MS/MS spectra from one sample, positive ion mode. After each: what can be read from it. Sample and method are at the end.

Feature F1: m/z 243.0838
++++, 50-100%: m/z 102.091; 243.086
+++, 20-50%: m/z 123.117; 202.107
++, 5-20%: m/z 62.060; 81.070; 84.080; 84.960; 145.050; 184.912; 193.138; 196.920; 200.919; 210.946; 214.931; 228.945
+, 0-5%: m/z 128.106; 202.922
Unknown. Retention time: 4.9 min.

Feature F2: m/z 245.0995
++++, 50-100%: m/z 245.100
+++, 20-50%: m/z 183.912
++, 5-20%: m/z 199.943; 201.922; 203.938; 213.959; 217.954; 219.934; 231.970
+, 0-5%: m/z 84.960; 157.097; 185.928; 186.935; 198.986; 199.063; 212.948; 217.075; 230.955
Likely inorganic or metal-containing ion. (p = 0.80). Retention time: 5.5 min.

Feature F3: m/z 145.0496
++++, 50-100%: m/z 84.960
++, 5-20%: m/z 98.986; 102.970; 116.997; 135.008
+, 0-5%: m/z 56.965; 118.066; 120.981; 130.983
Tentative composition C6H9O4+. Much of the strong signal is not assigned to this ion. Retention time: 4.9 min.

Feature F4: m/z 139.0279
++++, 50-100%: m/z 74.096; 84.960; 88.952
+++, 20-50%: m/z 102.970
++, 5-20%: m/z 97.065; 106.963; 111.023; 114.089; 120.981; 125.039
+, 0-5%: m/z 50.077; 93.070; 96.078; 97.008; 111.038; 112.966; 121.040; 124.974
Unassigned. Retention time: 5.0 min.

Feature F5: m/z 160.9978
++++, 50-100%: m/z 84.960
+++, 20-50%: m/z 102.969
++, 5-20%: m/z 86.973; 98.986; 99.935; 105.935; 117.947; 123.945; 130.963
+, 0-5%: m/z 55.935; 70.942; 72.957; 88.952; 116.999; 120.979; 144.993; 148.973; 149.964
Likely inorganic or metal-containing ion. (p = 0.80). Retention time: 4.9 min.

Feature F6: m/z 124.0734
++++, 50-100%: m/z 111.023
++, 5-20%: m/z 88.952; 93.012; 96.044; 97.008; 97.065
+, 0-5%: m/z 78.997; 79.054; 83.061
No annotation. Retention time: 5.2 min.

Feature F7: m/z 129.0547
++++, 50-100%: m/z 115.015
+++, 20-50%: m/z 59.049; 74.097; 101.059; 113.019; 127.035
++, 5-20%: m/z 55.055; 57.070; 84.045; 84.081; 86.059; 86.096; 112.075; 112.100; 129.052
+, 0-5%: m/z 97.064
Tentative composition C6H9O3+. Much of the strong signal is not assigned to this ion. Retention time: 5.3 min.

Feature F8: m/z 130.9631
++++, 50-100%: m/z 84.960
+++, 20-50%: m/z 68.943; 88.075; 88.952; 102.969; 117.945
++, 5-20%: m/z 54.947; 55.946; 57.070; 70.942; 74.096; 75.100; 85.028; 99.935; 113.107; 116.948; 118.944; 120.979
Likely inorganic or metal-containing ion. (p = 0.80). Retention time: 5.5 min.

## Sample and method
Organism or sample type: Mus musculus
Mass spectrometer: Q Exactive HF
Study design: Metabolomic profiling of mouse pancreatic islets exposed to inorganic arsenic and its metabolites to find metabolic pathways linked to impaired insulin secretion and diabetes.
Sample: material: pancreatic islets
Data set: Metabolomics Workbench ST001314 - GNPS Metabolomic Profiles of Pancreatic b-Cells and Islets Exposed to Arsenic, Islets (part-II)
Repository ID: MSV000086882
